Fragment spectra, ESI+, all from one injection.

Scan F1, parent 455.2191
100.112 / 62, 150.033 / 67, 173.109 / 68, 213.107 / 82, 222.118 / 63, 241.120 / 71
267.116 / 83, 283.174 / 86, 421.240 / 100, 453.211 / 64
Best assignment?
Best ion formula, uncertain: C21H36NaO9+. Another ion of the same compound would help confirm this. Eluted at 259 s.

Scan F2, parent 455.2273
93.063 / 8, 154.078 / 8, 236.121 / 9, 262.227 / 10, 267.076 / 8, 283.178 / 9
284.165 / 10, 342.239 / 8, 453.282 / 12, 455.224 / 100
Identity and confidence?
Best ion formula, uncertain: C21H36NaO9+. Another ion of the same compound would help confirm this. Eluted at 262 s.

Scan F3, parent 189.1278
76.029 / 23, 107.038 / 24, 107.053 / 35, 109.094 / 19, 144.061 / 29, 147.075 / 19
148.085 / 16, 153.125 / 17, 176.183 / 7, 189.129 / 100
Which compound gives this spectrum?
Best ion formula, uncertain: C13H17O+. May be an in-source fragment. Much of the strong signal is not assigned to this ion. Eluted at 262 s.

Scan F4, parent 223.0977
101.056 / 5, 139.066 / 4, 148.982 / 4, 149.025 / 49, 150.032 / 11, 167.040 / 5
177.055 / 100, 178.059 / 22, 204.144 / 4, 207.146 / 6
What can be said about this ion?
[M+H]+ of C12H14O4; best candidate, uncertain: Diethyl phthalate, CCOC(=O)c1ccccc1C(=O)OCC. A better scan would help confirm this. (p = 0.69). Eluted at 280 s.
Peak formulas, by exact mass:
177.055: C10H9O3+
Ranked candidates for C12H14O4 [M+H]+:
0.69 Diethyl phthalate, CCOC(=O)c1ccccc1C(=O)OCC
0.05 3,3-diethoxy-2-benzofuran-1-one, CCOC1(OCC)OC(=O)c2ccccc21
0.26 other

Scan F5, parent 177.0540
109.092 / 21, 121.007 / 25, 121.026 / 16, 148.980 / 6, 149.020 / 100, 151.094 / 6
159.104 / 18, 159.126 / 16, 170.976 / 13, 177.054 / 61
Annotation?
The ion is C10H9O3+. A better scan would help confirm this. Much of the strong signal is not assigned to this ion. Eluted at 280 s.

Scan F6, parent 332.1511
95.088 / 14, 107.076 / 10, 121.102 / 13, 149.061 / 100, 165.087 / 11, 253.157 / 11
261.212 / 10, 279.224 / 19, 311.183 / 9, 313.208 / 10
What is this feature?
The ion is C18H22NO5+. A better scan would help confirm this. (p = 0.94). Eluted at 293 s.
Peak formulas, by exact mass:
121.102: C9H13+
149.061: C9H9O2+

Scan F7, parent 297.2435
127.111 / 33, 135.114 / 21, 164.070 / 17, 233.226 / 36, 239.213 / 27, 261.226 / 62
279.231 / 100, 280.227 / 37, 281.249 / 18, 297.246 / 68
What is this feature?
Best ion formula, uncertain: C18H33O3+. Eluted at 294 s.

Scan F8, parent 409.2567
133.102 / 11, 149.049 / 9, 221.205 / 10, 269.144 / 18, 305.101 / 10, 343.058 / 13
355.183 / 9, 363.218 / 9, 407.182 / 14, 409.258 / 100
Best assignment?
Mass differences fit C2H6O to 363.218. Eluted at 296 s.

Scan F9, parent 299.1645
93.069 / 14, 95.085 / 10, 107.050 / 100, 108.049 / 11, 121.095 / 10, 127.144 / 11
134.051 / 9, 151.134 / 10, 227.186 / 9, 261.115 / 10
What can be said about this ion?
Likely formula C19H22O3 ([M+H]+, ion C19H23O3+). (p = 0.80). Eluted at 300 s.
Peak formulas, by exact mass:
93.069: C7H9+
95.085: C7H11+
107.050: C7H7O+

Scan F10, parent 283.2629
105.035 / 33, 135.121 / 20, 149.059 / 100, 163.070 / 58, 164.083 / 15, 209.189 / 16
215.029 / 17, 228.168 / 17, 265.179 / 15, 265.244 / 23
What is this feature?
Best ion formula, uncertain: C18H35O2+. Much of the strong signal is not assigned to this ion. Eluted at 301 s.

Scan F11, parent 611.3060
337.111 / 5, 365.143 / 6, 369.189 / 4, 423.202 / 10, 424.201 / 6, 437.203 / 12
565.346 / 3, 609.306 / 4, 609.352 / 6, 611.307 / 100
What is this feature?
Best ion formula, uncertain: C29H48NaO12+. Eluted at 303 s.

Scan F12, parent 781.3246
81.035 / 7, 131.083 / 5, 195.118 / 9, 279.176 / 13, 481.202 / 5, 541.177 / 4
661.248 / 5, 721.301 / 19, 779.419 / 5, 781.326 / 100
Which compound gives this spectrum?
Mass differences fit C2H4O2 to 721.301. Low-mass fragments fit 81.035 C5H5O+. Eluted at 304 s.

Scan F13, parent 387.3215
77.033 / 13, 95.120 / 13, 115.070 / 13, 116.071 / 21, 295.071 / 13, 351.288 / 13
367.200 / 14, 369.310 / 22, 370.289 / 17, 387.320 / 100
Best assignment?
Mass differences fit H2O to 369.310. Low-mass fragments fit 116.071 C5H10NO2+. Eluted at 307 s.

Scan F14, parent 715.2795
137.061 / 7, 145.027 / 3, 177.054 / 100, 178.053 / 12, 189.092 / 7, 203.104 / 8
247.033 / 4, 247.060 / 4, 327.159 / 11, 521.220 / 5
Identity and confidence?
[M+H]+ of C40H42O12, probably COc1cc(C=CC(=O)OCC(Cc2ccc(O)c(OC)c2)C(COC(=O)C=Cc2ccc(O)c(OC)c2)Cc2ccc(O)c(OC)c2)ccc1O. Class: Dibenzylbutane lignans. (p = 0.70). Eluted at 315 s.
Peak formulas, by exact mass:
137.061: C8H9O2+ (piece *Cc1ccc(O)c(OC)c1)
177.054: C10H9O3+ feruloyl acylium
189.092: C12H13O2+
327.159: C20H23O4+
521.220: C30H33O8+
Ranked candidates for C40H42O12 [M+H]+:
0.70 COc1cc(C=CC(=O)OCC(Cc2ccc(O)c(OC)c2)C(COC(=O)C=Cc2ccc(O)c(OC)c2)Cc2ccc(O)c(OC)c2)ccc1O
0.04 COc1ccc(C=CC(=O)OCC(Cc2ccc(O)c(OC)c2)C(COC(=O)C=Cc2ccc(O)c(OC)c2)Cc2ccc(O)c(OC)c2)cc1O
0.26 other

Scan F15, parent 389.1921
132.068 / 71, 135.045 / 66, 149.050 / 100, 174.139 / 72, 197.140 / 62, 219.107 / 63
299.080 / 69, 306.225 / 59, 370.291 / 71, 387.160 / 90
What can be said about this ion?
Best ion formula, uncertain: C20H30NaO6+. A better scan would help confirm this. Eluted at 321 s.

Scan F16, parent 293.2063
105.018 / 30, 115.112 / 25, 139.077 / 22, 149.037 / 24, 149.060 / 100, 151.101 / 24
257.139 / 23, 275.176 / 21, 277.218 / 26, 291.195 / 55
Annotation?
Low-mass fragments fit 105.018 C3H5O4+. Candidate ion formulas, none certain: C13H29N2O5+ (55% of fragment height). Eluted at 332 s.

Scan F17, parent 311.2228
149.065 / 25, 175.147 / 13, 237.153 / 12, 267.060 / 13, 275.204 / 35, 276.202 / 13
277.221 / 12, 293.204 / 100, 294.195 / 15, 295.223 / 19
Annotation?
The ion is C18H31O4+. A better scan would help confirm this. Much of the strong signal is not assigned to this ion. Eluted at 339 s.

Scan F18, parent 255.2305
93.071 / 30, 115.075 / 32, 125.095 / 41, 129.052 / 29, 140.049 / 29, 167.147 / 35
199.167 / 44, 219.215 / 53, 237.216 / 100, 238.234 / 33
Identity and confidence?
Mass differences fit C4H8 to 199.167. Eluted at 343 s.

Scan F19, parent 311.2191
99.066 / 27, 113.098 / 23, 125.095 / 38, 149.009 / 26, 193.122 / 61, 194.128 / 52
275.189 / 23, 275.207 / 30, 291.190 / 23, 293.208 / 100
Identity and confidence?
The ion is C18H31O4+. A better scan would help confirm this. Much of the strong signal is not assigned to this ion. Eluted at 346 s.

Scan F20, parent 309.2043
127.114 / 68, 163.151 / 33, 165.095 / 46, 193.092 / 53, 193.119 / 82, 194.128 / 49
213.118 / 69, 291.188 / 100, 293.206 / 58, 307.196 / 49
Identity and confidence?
The ion is C18H29O4+. A better scan would help confirm this. Much of the strong signal is not assigned to this ion. Eluted at 347 s.

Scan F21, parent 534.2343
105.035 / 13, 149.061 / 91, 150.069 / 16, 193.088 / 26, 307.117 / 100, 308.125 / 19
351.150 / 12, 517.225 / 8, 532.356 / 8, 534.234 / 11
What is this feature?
The ion is C27H36NO10+. Class: Benzene and substituted derivatives. A better scan would help confirm this. (p = 0.95). Eluted at 349 s.
Peak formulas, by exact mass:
105.035: C7H5O+
149.061: C9H9O2+
307.117: C16H19O6+
534.234: C27H36NO10+ precursor

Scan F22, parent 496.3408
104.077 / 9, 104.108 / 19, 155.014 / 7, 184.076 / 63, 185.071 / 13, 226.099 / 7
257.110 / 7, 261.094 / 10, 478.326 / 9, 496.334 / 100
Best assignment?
Low-mass fragments fit 104.108 C5H14NO+. Often a marker: 104.108 (choline); isomers are possible. Candidate ion formulas, none certain: C24H51NO7P+ (78% of fragment height). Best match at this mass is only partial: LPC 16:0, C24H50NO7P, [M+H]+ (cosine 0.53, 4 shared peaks). Eluted at 349 s.

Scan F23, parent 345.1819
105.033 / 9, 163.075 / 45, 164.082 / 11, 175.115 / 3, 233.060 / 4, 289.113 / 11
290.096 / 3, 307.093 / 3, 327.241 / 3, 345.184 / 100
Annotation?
Likely formula C19H24N2O4 ([M+H]+, ion C19H25N2O4+). A better scan would help confirm this. (p = 0.72). Eluted at 350 s.
Peak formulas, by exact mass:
105.033: C7H5O+
163.075: C10H11O2+
345.184: C19H25N2O4+ precursor

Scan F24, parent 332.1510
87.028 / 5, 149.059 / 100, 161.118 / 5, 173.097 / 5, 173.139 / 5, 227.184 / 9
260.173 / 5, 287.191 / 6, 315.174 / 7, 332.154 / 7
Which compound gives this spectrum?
The ion is C18H22NO5+. A better scan would help confirm this. (p = 0.94). Eluted at 353 s.
Peak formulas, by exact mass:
149.059: C9H9O2+
161.118: C8H17O3+
173.097: C12H13O+

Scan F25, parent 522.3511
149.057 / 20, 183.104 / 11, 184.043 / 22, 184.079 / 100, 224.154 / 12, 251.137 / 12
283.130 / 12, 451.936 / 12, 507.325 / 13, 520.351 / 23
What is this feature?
The ion is C26H53NO7P+. A better scan would help confirm this. Much of the strong signal is not assigned to this ion. Eluted at 353 s.

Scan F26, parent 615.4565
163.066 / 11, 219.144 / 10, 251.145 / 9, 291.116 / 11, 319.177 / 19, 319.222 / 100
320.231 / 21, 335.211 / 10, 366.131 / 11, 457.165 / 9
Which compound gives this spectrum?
The ion is C36H64NaO6+. A better scan would help confirm this. (p = 0.94). Eluted at 356 s.
Peak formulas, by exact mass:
251.145: C18H19O+
319.222: C18H32NaO3+

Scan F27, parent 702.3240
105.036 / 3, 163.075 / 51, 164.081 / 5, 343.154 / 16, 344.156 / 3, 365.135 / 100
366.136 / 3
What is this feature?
[2M+NH4]+ of C20H22O5; best candidate, uncertain: Di(propylene glycol) dibenzoate, CC(COCC(C)OC(=O)c1ccccc1)OC(=O)c1ccccc1. Class: Benzene and substituted derivatives. Another ion of the same compound would help confirm this. (p = 0.55). Eluted at 358 s.
Peak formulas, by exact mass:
163.075: C10H11O2+
343.154: C20H23O5+

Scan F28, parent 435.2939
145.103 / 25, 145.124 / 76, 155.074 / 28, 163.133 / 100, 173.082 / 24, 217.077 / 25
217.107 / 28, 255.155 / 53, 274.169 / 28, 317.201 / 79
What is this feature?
Tentatively Bis[2-(2-butoxyethoxy)ethyl] hexandioate, CCCCOCCOCCOC(=O)CCCCC(=O)OCCOCCOCCCC or a related isomer (C22H42O8, [M+H]+). Much of the strong signal is not assigned to this ion. Eluted at 361 s.

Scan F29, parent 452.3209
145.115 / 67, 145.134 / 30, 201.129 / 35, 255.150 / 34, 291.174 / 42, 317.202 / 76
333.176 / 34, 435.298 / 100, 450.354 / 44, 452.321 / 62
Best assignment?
The ion is C22H46NO8+. A better scan would help confirm this. Much of the strong signal is not assigned to this ion. Eluted at 361 s.

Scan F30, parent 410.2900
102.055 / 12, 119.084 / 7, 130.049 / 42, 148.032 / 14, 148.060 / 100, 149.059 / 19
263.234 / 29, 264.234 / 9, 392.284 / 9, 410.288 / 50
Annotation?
Likely formula C23H39NO5 ([M+H]+, ion C23H40NO5+). Class: Carboxylic acids and derivatives. (p = 0.88). Eluted at 374 s.
Peak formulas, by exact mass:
102.055: C4H8NO2+
130.049: C5H8NO3+
148.060: C5H10NO4+
149.059: C9H9O2+
392.284: C23H38NO4+
410.288: C23H40NO5+ precursor

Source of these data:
Species: Homo sapiens
Acquired on: maXis
Study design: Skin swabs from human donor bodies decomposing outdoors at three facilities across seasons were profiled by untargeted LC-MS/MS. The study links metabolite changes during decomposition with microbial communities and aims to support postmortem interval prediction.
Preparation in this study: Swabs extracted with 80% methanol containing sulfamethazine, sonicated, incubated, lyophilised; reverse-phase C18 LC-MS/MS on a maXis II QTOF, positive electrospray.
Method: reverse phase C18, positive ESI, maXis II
Material: skin swab
Extract: 80% methanol
Clinical group: deceased
Treatment: decomposition of donor body outdoors
Data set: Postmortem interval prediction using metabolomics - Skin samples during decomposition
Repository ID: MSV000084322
